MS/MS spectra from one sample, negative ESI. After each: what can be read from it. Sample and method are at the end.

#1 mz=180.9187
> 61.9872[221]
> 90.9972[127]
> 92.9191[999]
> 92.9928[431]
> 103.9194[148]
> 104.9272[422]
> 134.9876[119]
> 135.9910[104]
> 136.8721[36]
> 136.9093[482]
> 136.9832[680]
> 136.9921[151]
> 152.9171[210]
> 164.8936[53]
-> Likely inorganic or metal-containing ion. The spectrum may be mixed. Eluted at 0.3 min. Energy setting: 30.

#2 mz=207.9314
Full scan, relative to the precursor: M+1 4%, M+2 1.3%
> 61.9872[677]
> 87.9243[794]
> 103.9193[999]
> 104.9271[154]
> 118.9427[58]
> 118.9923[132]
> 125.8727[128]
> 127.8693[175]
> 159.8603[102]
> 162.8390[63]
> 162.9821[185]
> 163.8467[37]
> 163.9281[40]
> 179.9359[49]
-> Likely inorganic or metal-containing ion. Eluted at 0.3 min. Energy setting: 30.

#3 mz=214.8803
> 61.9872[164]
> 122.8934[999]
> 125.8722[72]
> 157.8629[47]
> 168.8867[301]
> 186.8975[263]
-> Likely inorganic or metal-containing ion. Eluted at 0.3 min. Energy setting: 30.

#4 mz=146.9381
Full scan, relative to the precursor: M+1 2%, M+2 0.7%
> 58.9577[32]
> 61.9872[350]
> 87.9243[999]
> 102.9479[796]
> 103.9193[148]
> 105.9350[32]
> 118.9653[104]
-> Likely inorganic or metal-containing ion. Eluted at 0.3 min. Energy setting: 30.

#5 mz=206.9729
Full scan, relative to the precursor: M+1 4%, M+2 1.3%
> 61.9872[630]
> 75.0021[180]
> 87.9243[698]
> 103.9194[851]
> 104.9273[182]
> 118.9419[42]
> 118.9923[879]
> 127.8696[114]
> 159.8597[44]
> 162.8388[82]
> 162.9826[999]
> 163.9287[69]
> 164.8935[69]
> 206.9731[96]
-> Likely inorganic or metal-containing ion. Eluted at 0.3 min. Energy setting: 30.

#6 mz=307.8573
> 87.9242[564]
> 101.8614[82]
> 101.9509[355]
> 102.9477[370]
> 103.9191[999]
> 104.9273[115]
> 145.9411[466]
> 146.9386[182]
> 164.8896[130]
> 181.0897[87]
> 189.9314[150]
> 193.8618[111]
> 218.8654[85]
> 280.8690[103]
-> Likely inorganic or metal-containing ion. Eluted at 0.3 min. Energy setting: 30.

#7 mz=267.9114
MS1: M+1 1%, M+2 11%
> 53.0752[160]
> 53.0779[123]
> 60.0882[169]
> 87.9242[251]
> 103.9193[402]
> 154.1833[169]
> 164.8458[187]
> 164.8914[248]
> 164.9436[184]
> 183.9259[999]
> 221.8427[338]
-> Likely inorganic or metal-containing ion. Eluted at 0.3 min. Energy setting: 30.

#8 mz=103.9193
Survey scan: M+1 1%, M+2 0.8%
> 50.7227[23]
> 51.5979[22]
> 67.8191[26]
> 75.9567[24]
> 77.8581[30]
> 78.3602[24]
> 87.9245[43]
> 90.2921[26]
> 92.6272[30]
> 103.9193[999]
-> Likely inorganic or metal-containing ion. Eluted at 0.4 min. Energy setting: 30.

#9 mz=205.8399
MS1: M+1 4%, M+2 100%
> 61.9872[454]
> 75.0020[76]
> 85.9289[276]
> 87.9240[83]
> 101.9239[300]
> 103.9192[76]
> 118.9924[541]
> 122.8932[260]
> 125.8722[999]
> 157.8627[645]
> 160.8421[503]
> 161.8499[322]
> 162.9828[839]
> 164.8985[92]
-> Likely inorganic or metal-containing ion. Eluted at 0.4 min. Energy setting: 30.

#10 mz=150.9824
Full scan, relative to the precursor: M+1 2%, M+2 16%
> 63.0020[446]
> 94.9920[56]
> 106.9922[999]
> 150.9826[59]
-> Best ion formula, uncertain: C2H3N2O4S-. Eluted at 0.4 min. Energy setting: 30.

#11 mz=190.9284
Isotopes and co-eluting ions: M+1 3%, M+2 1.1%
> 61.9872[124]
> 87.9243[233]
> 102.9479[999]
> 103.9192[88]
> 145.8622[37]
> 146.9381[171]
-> Likely inorganic or metal-containing ion. Eluted at 0.4 min. Energy setting: 30.

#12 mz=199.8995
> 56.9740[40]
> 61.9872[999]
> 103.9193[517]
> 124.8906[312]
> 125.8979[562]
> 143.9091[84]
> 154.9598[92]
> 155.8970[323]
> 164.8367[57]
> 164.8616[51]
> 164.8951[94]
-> Likely inorganic or metal-containing ion. The spectrum may be mixed. Eluted at 0.4 min. Energy setting: 30.

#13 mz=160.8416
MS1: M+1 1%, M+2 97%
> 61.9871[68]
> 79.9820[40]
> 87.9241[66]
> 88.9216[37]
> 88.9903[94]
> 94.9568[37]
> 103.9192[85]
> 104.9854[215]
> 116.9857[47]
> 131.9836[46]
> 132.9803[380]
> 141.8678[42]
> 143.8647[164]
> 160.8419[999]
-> Likely inorganic or metal-containing ion. Eluted at 0.4 min. Energy setting: 30.

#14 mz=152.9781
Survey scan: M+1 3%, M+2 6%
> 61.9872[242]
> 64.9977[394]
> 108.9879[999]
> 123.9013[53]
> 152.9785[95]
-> Likely inorganic or metal-containing ion. Eluted at 0.5 min. Energy setting: 30.

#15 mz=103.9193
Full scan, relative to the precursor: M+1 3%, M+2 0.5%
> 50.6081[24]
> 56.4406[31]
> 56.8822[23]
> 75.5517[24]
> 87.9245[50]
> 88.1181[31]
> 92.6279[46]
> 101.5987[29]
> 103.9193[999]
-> Likely inorganic or metal-containing ion. This scan alone may not settle the call. Eluted at 0.5 min. Energy setting: 30.

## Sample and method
Acquired on: Thermo Q Exactive Orbitrap
Sample metadata: method: negative mode, reversed phase; run type: pooled QC; material: Cultured cells; chromatography: Reversed phase; Acquity UPLC HSS T3 (150 x 2.1mm,1.8um)
Dataset: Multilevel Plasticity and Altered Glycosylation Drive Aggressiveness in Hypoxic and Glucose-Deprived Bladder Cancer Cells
